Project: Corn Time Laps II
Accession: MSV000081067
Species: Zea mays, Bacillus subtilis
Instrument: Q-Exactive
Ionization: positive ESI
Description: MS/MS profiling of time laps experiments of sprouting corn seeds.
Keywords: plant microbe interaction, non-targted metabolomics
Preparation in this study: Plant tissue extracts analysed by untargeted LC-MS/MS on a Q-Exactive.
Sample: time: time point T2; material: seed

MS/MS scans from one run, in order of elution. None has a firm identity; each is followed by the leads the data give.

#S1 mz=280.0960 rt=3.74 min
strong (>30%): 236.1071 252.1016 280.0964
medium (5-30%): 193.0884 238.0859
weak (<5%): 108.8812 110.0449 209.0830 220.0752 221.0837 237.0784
Ion formula probably C17H14NO3+.
Annotated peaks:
  280.0964 precursor
  252.1016 C16H14NO2+
  238.0859 C15H12NO2+
  236.1071 C16H14NO+

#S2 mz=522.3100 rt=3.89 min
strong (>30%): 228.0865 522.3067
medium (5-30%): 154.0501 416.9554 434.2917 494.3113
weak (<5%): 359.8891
Formula candidates: C25H48NO8S+ (78% of fragment height).

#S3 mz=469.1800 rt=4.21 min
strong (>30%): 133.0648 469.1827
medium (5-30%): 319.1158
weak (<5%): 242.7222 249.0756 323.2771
Ion formula probably C24H30NaO8+. A better scan would help confirm this.
Annotated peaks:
  469.1827 precursor
  249.0756 C13H13O5+
  133.0648 C9H9O+

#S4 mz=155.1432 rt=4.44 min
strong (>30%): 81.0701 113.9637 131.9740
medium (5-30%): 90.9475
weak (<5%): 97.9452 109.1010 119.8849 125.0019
Likely formula C10H18O ([M+H]+, ion C10H19O+). Some main peaks are unassigned, so the spectrum may be mixed.

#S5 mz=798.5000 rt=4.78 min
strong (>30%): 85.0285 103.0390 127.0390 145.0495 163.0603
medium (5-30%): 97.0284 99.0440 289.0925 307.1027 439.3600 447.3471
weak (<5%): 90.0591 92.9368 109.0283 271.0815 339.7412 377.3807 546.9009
Likely formula C42H68O13 ([M+NH4]+, ion C42H72NO13+).
Annotated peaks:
  447.3471 C28H47O4+
  439.3600 C30H47O2+
  377.3807 C26H49O+
  307.1027 C12H19O9+
  289.0925 C12H17O8+
  271.0815 C12H15O7+
  163.0603 C6H11O5+
  145.0495 C6H9O4+
  127.0390 C6H7O3+
  109.0283 C6H5O2+
  103.0390 C4H7O3+
  99.0440 C5H7O2+
  97.0284 C5H5O2+
  85.0285 C4H5O2+

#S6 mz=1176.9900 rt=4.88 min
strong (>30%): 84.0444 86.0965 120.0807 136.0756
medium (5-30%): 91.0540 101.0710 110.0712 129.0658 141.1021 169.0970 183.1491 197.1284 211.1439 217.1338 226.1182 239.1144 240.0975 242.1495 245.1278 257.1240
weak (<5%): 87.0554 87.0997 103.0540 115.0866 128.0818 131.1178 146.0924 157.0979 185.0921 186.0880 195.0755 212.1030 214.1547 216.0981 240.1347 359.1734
By mass alone: 120.0807 C8H10N+, 101.0710 C4H9N2O+, 91.0540 C7H7+, 86.0965 C5H12N+, 84.0444 C4H6NO+.

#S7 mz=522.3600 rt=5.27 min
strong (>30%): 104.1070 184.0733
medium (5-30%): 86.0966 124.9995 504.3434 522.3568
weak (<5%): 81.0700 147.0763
By mass alone: 104.1070 C5H14NO+, 86.0966 C5H12N+. Formula candidates: C33H48NO4+ (87% of fragment height).

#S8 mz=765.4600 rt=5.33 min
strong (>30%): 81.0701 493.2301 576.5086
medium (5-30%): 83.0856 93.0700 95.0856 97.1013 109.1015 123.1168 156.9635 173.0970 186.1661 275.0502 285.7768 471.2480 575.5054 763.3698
By mass alone: 123.1168 C9H15+, 109.1015 C8H13+, 97.1013 C7H13+, 95.0856 C7H11+, 93.0700 C7H9+, 83.0856 C6H11+, 81.0701 C6H9+.

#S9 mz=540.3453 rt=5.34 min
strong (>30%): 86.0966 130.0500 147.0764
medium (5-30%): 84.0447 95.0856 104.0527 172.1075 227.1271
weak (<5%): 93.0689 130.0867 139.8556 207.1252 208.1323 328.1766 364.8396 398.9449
Likely formula C28H49N3O5S ([M+H]+, ion C28H50N3O5S+).
Chance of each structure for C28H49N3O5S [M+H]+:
  21% CCCCCC=CCC=CCCCCCCCC(=O)NC(CCSC)C(=O)NC(CCC(N)=O)C(=O)O (in silico)
  79% other
Annotated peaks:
  227.1271 C12H19O4+
  208.1323 C12H18NO2+
  172.1075 C7H14N3O2+
  147.0764 C5H11N2O3+
  130.0500 C5H8NO3+
  104.0527 C4H10NS+
  95.0856 C7H11+
  86.0966 C5H12N+
  84.0447 C4H6NO+

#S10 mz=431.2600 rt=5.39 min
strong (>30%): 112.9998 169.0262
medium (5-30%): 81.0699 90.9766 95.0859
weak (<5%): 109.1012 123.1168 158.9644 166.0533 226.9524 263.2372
By mass alone: 95.0859 C7H11+, 81.0699 C6H9+.

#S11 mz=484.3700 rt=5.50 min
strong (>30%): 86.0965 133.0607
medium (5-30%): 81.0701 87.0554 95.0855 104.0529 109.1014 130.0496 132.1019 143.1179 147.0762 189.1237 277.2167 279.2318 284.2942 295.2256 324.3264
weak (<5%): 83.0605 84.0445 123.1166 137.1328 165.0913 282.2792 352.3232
Likely formula C26H49N3O5 ([M+H]+, ion C26H50N3O5+). A better scan would help confirm this.
Annotated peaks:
  352.3232 C22H42NO2+
  324.3264 C21H42NO+
  295.2256 C18H31O3+
  284.2942 C18H38NO+
  279.2318 C18H31O2+
  277.2167 C18H29O2+
  189.1237 C8H17N2O3+
  147.0762 C5H11N2O3+
  143.1179 C7H15N2O+
  133.0607 C4H9N2O3+
  132.1019 C6H14NO2+
  130.0496 C5H8NO3+
  123.1166 C9H15+
  109.1014 C8H13+
  95.0855 C7H11+
  87.0554 C3H7N2O+
  86.0965 C5H12N+
  84.0445 C4H6NO+
  81.0701 C6H9+

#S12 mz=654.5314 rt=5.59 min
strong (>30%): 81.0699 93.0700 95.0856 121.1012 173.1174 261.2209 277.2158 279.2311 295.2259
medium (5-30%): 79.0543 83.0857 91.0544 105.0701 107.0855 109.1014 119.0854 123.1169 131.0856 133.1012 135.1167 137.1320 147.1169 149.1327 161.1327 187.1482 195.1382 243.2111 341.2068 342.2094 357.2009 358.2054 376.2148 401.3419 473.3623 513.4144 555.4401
By mass alone: 161.1327 C12H17+, 149.1327 C11H17+, 147.1169 C11H15+, 137.1320 C10H17+, 135.1167 C10H15+, 133.1012 C10H13+, 131.0856 C10H11+, 123.1169 C9H15+, 121.1012 C9H13+, 119.0854 C9H11+, 109.1014 C8H13+, 107.0855 C8H11+, 105.0701 C8H9+, 95.0856 C7H11+, 93.0700 C7H9+, 91.0544 C7H7+, 83.0857 C6H11+, 81.0699 C6H9+, 79.0543 C6H7+.

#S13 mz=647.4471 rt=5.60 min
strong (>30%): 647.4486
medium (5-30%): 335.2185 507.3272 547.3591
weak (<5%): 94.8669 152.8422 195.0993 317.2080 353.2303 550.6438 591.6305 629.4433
Ion formula probably C36H64NaO8+.
Annotated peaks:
  647.4486 precursor
  629.4433 C36H62NaO7+
  547.3591 C30H52NaO7+
  507.3272 C27H48NaO7+
  335.2185 C18H32NaO4+
  317.2080 C18H30NaO3+
  195.0993 C9H16NaO3+

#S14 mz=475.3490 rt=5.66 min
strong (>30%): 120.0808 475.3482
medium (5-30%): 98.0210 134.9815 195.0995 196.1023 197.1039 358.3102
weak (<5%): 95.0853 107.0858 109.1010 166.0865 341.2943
Likely formula C26H48N2O4 ([M+Na]+, ion C26H48N2NaO4+). This ion alone may not settle the call.
Annotated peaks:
  475.3482 precursor
  195.0995 C9H16NaO3+
  120.0808 C8H10N+
  98.0210 C2H5NNaO2+

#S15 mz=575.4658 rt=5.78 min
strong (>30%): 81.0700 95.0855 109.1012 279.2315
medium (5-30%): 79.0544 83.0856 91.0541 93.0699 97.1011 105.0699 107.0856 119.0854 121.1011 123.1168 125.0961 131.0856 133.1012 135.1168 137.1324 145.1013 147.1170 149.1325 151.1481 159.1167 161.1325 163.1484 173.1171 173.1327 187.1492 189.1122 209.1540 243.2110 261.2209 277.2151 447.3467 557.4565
Ion formula probably C36H63O5+.
Annotated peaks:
  557.4565 C36H61O4+
  447.3467 C28H47O4+
  279.2315 C18H31O2+
  277.2151 C18H29O2+
  261.2209 C18H29O+
  243.2110 C18H27+
  209.1540 C13H21O2+
  189.1122 C9H17O4+
  187.1492 C14H19+
  173.1327 C13H17+
  173.1171 C9H17O3+
  163.1484 C12H19+
  161.1325 C12H17+
  159.1167 C12H15+
  151.1481 C11H19+
  149.1325 C11H17+
  147.1170 C11H15+
  145.1013 C11H13+
  137.1324 C10H17+
  135.1168 C10H15+
  133.1012 C10H13+
  131.0856 C10H11+
  125.0961 C8H13O+
  123.1168 C9H15+
  121.1011 C9H13+
  119.0854 C9H11+
  109.1012 C8H13+
  107.0856 C8H11+
  105.0699 C8H9+
  97.1011 C7H13+
  95.0855 C7H11+
  93.0699 C7H9+
  91.0541 C7H7+
  83.0856 C6H11+
  81.0700 C6H9+
  79.0544 C6H7+

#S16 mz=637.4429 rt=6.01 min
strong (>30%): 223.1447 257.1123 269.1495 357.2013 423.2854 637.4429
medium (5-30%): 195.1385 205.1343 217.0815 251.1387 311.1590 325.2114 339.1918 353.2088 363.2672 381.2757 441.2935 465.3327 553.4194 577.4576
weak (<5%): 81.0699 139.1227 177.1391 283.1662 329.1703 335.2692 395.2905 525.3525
Formula candidates: C35H61N2O8+ (96% of fragment height).
